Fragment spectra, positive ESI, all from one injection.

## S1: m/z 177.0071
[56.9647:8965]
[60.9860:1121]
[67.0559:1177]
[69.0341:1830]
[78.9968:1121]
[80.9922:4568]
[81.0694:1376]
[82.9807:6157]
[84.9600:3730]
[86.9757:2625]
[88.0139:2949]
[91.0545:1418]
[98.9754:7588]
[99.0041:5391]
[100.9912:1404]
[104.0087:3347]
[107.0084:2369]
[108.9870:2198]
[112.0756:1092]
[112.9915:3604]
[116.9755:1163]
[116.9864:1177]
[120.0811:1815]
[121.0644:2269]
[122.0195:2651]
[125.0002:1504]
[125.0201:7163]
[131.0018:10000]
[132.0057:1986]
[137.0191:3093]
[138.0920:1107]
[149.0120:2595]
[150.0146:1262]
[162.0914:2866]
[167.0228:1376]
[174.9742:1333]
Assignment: Reads as metal adduct ion. Confidence 0.52. RT 96 s.

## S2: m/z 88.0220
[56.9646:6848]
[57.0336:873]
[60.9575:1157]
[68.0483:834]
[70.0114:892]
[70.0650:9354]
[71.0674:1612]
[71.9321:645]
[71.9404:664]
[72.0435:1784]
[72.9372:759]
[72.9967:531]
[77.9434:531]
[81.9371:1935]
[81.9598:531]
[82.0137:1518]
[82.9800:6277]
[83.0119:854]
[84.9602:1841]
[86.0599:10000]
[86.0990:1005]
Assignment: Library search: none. No confident formula. RT 94 s.

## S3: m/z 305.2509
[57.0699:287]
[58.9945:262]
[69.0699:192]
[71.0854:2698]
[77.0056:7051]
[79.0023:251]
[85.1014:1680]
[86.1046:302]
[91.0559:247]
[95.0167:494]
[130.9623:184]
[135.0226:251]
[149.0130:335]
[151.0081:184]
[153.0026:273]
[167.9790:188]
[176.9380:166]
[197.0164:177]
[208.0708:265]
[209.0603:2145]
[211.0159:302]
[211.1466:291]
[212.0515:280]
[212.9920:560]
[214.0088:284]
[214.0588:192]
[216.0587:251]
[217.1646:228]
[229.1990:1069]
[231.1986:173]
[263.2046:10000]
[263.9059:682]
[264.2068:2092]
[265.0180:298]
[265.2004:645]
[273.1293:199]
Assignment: Ion C17H37O2S+, likely [M+H]+ of C17H36O2S; structure open. Confidence 0.70. RT 71 s.
Chance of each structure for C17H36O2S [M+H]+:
  0.16 CCCCCCCCCCCCS(=O)CCOC(C)C (in silico)
  0.84 other
Peak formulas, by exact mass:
  m/z 263.2046 C14H31O2S+ (loss of C3H6)
  m/z 229.1990 C14H29S+ (loss of C3H8O2)
  m/z 95.0167 C2H7O2S+
  m/z 85.1014 C6H13+
  m/z 77.0056 C2H5OS+
  m/z 71.0854 C5H11+

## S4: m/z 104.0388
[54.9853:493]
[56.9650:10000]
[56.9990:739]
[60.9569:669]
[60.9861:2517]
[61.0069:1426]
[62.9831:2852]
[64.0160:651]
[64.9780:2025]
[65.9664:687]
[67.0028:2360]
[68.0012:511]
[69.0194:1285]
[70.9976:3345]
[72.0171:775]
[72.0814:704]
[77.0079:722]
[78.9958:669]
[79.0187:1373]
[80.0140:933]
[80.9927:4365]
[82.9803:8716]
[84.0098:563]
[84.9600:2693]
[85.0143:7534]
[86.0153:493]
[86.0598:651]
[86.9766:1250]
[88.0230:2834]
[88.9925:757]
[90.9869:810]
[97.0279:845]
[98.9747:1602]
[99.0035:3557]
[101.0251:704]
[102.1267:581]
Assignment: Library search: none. No confident formula. RT 84 s.

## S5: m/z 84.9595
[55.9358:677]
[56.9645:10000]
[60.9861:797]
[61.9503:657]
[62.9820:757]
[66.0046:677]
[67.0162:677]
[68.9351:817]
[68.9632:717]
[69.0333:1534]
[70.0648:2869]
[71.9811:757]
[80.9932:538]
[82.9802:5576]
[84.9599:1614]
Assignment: Reads as inorganic or metal-containing ion. Confidence 0.80. RT 52 s.

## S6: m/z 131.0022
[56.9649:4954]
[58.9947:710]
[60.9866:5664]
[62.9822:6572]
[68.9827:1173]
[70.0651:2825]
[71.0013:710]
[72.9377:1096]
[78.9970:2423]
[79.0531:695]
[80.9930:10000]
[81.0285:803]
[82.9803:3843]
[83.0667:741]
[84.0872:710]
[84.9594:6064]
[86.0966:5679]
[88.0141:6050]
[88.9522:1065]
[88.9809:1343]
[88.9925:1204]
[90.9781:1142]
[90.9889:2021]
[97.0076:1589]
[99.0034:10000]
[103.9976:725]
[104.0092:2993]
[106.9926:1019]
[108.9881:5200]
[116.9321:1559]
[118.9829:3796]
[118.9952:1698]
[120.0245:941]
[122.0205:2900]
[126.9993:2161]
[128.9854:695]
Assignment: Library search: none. No confident formula. Precursor loses C2H2O to 88.9925. RT 88 s.

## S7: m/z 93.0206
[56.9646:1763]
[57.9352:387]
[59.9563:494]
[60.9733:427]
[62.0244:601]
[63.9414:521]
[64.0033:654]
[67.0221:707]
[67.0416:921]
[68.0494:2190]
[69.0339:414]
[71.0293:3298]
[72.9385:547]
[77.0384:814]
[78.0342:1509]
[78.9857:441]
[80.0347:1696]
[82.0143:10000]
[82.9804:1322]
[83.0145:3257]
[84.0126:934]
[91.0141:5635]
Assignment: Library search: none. No confident formula. RT 98 s.

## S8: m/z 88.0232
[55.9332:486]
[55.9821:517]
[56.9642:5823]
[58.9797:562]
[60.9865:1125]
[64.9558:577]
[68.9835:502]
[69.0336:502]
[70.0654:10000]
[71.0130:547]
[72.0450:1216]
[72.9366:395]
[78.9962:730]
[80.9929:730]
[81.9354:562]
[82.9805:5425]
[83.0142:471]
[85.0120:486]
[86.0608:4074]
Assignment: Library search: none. No confident formula. RT 54 s.

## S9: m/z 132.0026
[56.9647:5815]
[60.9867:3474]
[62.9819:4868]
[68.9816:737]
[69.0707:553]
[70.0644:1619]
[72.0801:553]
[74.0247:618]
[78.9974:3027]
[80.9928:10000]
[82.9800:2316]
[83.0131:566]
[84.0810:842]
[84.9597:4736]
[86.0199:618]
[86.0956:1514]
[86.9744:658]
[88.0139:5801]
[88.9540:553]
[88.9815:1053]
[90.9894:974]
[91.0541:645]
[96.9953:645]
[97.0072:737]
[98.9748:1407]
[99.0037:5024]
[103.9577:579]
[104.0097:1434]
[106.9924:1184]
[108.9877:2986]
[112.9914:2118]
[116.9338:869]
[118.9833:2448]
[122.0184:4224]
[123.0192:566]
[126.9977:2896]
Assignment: Reads as metal adduct ion. Confidence 0.74. RT 92 s.

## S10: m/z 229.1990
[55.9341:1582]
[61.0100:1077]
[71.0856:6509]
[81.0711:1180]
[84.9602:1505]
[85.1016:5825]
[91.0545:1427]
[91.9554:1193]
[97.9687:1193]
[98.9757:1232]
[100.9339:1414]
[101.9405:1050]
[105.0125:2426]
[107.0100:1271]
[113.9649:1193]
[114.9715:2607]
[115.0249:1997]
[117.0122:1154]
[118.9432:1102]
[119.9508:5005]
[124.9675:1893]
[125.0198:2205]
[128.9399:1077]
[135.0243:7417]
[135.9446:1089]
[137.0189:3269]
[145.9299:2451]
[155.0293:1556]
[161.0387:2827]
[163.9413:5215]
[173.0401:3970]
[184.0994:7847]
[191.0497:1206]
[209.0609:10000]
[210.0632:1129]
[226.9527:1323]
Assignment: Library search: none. No confident formula. Small ions: 85.1016 C6H13+, 71.0856 C5H11+. RT 38 s.

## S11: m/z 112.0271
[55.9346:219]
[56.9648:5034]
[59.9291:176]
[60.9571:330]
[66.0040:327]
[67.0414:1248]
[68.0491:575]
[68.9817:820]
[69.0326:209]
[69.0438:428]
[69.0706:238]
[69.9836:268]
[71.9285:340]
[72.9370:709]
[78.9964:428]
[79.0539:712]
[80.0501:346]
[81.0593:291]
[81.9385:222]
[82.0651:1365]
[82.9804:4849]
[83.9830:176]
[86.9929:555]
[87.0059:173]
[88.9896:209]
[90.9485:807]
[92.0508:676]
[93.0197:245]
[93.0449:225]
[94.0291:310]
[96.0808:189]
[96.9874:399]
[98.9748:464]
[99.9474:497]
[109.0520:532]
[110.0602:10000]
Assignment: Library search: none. No confident formula. RT 56 s.

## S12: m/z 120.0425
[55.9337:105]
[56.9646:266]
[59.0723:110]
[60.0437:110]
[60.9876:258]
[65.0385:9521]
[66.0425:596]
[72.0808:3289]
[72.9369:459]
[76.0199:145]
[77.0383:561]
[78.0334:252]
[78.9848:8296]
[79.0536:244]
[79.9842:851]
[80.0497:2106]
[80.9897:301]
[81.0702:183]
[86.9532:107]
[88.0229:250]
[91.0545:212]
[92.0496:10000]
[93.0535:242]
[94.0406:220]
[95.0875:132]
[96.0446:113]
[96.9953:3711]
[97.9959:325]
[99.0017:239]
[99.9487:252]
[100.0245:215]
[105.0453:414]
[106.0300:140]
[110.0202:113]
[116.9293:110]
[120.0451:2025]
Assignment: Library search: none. No confident formula. Small ions: 80.0497 C5H6N+, 77.0383 C6H5+, 65.0385 C5H5+. RT 92 s.

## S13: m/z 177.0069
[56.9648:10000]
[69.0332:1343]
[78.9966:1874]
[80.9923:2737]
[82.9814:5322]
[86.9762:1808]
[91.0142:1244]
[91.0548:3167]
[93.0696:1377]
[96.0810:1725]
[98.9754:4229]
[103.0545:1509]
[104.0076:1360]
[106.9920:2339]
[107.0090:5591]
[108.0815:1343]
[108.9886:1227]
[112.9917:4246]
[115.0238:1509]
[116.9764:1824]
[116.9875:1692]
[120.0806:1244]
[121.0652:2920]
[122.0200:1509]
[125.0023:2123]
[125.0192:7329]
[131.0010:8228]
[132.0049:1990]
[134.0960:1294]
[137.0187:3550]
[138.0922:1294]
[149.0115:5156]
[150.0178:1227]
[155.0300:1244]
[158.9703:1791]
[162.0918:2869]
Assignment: Reads as metal adduct ion. Confidence 0.52. RT 58 s.

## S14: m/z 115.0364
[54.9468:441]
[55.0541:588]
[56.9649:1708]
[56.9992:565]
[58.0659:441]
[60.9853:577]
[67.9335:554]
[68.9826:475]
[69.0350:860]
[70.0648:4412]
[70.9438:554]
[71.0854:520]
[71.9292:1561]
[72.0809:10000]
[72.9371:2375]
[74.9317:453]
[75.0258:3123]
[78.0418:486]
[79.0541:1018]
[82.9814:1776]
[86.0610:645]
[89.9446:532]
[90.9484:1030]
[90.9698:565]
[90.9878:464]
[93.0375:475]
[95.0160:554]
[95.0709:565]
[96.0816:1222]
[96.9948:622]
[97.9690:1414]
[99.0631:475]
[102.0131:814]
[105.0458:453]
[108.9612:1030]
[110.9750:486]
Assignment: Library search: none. No confident formula. RT 101 s.

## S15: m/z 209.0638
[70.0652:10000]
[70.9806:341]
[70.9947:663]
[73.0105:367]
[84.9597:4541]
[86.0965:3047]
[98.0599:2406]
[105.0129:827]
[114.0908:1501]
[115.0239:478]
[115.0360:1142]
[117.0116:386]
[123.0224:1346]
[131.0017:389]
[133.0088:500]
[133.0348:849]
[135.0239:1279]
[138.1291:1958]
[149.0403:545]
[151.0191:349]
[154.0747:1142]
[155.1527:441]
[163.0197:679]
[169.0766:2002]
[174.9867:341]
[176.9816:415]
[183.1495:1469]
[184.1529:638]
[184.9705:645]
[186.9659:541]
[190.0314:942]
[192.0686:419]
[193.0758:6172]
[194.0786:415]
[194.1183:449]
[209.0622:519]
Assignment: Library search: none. No confident formula. RT 84 s.

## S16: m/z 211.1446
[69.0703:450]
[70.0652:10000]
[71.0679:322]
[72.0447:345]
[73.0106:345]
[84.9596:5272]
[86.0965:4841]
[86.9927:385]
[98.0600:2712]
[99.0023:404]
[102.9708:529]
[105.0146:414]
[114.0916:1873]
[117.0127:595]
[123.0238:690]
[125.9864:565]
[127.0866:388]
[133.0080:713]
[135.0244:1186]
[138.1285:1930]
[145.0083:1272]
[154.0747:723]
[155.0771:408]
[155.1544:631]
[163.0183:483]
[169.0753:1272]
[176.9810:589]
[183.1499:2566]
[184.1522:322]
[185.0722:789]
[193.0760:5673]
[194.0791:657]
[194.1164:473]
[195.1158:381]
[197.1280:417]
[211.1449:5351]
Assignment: [M+H]+ of C11H18N2O2; probably Cyclo(proline-leucine), CC(C)CC1NC(=O)C2CCCN2C1=O or a near isomer. Confidence 0.80. RT 38 s.
Chance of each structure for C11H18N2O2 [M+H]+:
  0.29 Cyclo(proline-leucine), CC(C)CC1NC(=O)C2CCCN2C1=O
  0.71 other
Peak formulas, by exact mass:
  m/z 211.1449 precursor
  m/z 197.1280 C10H17N2O2+ (loss of CH2)
  m/z 183.1499 C10H19N2O+ (loss of CO)
  m/z 155.1544 C9H19N2+ (loss of C2O2)
  m/z 138.1285 C9H16N+ (loss of C2H3NO2)
  m/z 114.0916 C6H12NO+ (loss of C5H7NO)
  m/z 98.0600 C5H8NO+
  m/z 86.0965 C5H12N+
  m/z 70.0652 C4H8N+
  m/z 69.0703 C5H9+

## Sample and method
MS platform: maXis
Preparation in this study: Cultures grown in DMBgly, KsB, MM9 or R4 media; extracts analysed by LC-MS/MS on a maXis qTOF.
This injection: run type: medium control; medium: KsB
Project: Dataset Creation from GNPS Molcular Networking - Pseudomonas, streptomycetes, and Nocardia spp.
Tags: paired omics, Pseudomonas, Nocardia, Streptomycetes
